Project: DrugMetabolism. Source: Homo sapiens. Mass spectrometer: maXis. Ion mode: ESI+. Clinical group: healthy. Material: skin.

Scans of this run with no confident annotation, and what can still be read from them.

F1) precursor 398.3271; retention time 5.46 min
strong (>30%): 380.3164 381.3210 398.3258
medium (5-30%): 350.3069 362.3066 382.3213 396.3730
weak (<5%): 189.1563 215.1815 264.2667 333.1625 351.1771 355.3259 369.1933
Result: Best ion formula, uncertain: C23H44NO4+. This scan alone may not settle the call.
Assigned peaks: 398.3258 = C23H44NO4+ (precursor); 380.3164 = C23H42NO3+ (loss of H2O); 362.3066 = C23H40NO2+ (loss of 2 H2O); 350.3069 = C22H40NO2+ (loss of CH4O2)

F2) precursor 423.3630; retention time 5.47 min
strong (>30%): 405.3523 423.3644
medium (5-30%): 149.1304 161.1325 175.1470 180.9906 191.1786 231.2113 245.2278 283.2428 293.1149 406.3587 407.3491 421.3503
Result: Best ion formula, uncertain: C30H47O+.
Assigned peaks: 423.3644 = C30H47O+ (precursor); 405.3523 = C30H45+ (loss of H2O); 283.2428 = C21H31+ (loss of C9H16O); 245.2278 = C18H29+ (loss of C12H18O); 231.2113 = C17H27+ (loss of C13H20O); 191.1786 = C14H23+; 175.1470 = C13H19+; 161.1325 = C12H17+; 149.1304 = C11H17+

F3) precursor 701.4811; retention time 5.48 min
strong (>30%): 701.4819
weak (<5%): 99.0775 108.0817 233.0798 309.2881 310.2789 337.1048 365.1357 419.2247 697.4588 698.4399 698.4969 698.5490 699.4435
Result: Best ion formula, uncertain: C36H70NaO11+. This scan alone may not settle the call.

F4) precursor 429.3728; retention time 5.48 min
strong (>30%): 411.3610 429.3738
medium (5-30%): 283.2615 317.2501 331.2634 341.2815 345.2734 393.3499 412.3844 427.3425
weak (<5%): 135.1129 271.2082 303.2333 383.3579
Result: Composition C29H49O2+; not identified further.

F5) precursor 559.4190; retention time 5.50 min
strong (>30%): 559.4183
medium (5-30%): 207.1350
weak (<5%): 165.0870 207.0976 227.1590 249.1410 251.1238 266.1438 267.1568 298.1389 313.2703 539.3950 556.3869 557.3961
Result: Ion C29H60NaO8+, likely [M+Na]+ of C29H60O8; structure open. This ion alone may not settle the call.
Assigned peaks: 559.4183 = C29H60NaO8+ (precursor); 313.2703 = C19H37O3+; 227.1590 = C11H24NaO3+

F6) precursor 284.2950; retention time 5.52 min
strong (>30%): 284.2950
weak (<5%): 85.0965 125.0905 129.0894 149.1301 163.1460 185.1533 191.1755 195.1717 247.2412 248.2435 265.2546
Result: Best ion formula, uncertain: C18H38NO+.

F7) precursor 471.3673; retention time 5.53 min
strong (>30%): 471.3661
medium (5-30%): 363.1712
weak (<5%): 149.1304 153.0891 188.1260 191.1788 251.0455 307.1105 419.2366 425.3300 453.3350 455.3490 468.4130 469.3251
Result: Composition C25H52NaO6+; not identified further. This ion alone may not settle the call.

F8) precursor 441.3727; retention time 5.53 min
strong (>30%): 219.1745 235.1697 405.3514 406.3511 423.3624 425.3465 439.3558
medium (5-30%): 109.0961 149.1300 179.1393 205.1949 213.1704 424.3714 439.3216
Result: Composition C30H49O2+; not identified further.

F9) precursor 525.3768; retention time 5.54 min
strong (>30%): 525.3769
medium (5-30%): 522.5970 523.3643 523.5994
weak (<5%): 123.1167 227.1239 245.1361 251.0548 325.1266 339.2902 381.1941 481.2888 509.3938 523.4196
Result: Composition C28H54NaO7+; not identified further. This scan alone may not settle the call.

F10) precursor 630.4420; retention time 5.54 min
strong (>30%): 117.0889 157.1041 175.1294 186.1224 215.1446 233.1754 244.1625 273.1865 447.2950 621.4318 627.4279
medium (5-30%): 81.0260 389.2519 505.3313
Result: Best ion formula, uncertain: C36H60N3O6+. This spectrum alone may not be enough to confirm it.
Assigned peaks: 505.3313 = C33H45O4+ (loss of C3H15N3O2); 273.1865 = C18H25O2+; 244.1625 = C11H22N3O3+; 233.1754 = C12H25O4+; 186.1224 = C8H16N3O2+

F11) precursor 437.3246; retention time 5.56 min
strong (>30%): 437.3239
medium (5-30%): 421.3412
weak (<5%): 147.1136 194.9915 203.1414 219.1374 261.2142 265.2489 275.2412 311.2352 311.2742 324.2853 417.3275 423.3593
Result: Best ion formula, uncertain: C24H46NaO5+. This ion alone may not settle the call.

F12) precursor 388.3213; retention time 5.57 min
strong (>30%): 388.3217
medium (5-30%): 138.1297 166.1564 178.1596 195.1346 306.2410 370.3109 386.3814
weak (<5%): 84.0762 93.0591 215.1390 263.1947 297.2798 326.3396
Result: Best ion formula, uncertain: C25H42NO2+.

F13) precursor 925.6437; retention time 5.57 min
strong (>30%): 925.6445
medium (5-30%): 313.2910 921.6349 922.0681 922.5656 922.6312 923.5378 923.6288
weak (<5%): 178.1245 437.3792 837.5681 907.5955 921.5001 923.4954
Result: Best ion formula, uncertain: C46H94NaO16+. This ion alone may not settle the call.

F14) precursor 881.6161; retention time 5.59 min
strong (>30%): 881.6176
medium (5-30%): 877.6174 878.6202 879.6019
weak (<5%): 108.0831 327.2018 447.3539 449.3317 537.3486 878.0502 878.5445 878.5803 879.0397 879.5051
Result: Best ion formula, uncertain: C44H90NaO15+. This ion alone may not settle the call.

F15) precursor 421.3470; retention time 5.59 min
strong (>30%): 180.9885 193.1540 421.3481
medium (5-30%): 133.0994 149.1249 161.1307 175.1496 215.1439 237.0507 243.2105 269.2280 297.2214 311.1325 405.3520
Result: Best ion formula, uncertain: C30H45O+. This scan alone may not settle the call.

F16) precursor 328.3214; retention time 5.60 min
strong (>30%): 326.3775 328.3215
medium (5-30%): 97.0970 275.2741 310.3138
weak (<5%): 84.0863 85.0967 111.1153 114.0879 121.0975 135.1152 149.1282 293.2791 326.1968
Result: Best ion formula, uncertain: C20H42NO2+.

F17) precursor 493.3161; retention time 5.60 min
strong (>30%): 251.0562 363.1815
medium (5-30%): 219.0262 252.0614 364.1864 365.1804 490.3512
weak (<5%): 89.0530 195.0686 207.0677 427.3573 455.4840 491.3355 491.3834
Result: [M+H]+ of C28H44O7; best candidate, uncertain: Sinapic acid, CCCCC(CC)COC(=O)C(=Cc1cc(OC)c(O)c(OC)c1)C(=O)OCC(CC)CCCC.
Assigned peaks: 363.1815 = C20H27O6+ (loss of C8H18O); 251.0562 = C12H11O6+; 219.0262 = C11H7O5+
Possible structures for C28H44O7 [M+H]+ (probability): Sinapic acid, CCCCC(CC)COC(=O)C(=Cc1cc(OC)c(O)c(OC)c1)C(=O)OCC(CC)CCCC: 0.52; CCCCCCCCOC(=O)C(=Cc1cc(OC)c(O)c(OC)c1)C(=O)OCCCCCCCC: 0.25; not listed: 0.23

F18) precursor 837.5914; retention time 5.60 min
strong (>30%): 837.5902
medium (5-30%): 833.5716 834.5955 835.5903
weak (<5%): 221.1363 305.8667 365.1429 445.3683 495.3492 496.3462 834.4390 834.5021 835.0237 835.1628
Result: Best ion formula, uncertain: C42H86NaO14+. This ion alone may not settle the call.

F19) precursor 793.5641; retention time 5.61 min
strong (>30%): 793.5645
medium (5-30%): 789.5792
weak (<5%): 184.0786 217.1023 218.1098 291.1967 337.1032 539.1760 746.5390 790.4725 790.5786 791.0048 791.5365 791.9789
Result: Best ion formula, uncertain: C44H83NaO8P+. This ion alone may not settle the call.

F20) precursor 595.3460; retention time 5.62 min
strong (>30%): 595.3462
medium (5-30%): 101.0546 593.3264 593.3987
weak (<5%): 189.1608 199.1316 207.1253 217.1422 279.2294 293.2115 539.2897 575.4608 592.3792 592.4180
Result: Best ion formula, uncertain: C30H52NaO10+. This ion alone may not settle the call.

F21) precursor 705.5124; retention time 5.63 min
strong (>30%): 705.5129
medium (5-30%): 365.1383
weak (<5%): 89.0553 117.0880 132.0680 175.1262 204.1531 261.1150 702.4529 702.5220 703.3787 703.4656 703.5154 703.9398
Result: Best ion formula, uncertain: C36H74NaO11+. This ion alone may not settle the call.

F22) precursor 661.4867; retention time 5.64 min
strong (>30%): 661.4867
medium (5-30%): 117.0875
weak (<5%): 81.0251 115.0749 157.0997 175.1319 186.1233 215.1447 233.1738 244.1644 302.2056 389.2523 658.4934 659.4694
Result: Ion C34H70NaO10+, likely [M+Na]+ of C34H70O10; structure open. This ion alone may not settle the call.
Assigned peaks: 661.4867 = C34H70NaO10+ (precursor); 389.2523 = C18H38NaO7+; 233.1738 = C12H25O4+; 175.1319 = C9H19O3+; 115.0749 = C6H11O2+

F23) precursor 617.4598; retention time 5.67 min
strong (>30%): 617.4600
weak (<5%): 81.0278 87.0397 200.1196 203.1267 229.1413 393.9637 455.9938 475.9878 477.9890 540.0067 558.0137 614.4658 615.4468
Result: Best ion formula, uncertain: C32H66NaO9+. This ion alone may not settle the call.

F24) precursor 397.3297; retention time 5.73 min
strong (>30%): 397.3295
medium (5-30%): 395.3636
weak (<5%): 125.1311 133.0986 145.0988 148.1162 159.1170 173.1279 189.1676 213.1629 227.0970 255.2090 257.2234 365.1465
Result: By mass alone: 125.1311 C9H17+. Formula: undetermined. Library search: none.

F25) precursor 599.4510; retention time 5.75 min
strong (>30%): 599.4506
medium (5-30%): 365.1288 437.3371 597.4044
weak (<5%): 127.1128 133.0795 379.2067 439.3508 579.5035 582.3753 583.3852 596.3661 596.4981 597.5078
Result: Best ion formula, uncertain: C32H64NaO8+. This ion alone may not settle the call.

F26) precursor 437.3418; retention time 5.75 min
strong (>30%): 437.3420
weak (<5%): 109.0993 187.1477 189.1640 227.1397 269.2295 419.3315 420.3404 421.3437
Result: Best ion formula, uncertain: C30H45O2+.
Assigned peaks: 437.3420 = C30H45O2+ (precursor); 419.3315 = C30H43O+ (loss of H2O); 227.1397 = C16H19O+; 189.1640 = C14H21+; 187.1477 = C14H19+; 109.0993 = C8H13+

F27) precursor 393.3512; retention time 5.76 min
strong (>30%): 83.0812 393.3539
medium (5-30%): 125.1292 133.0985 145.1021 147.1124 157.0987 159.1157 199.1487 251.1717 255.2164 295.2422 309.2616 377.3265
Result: Best ion formula, uncertain: C29H45+. Much of the strong signal is not assigned to this ion.

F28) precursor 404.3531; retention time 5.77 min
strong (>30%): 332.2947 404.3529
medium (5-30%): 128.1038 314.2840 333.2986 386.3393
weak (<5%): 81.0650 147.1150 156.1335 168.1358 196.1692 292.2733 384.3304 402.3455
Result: Best ion formula, uncertain: C26H46NO2+.
Assigned peaks: 386.3393 = C26H44NO+ (loss of H2O); 332.2947 = C22H38NO+ (loss of C4H8O); 314.2840 = C22H36N+ (loss of C4H10O2); 196.1692 = C12H22NO+; 168.1358 = C10H18NO+; 147.1150 = C11H15+
Possible structures for C26H45NO2 [M+H]+ (probability): CC(O)(C1CCCCN1)C1CCC2C3CCC4CC(O)CCC4(C)C3CCC21C: 0.15; CC(CCC(=O)N(C)C)C1CCC2C3CCC4CC(O)CCC4(C)C3CCC12C: 0.08; not listed: 0.77

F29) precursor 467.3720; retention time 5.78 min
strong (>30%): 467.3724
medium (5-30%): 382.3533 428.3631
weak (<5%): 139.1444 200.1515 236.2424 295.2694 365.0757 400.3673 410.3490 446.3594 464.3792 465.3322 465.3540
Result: Best ion formula, uncertain: C26H52NaO5+. This ion alone may not settle the call.
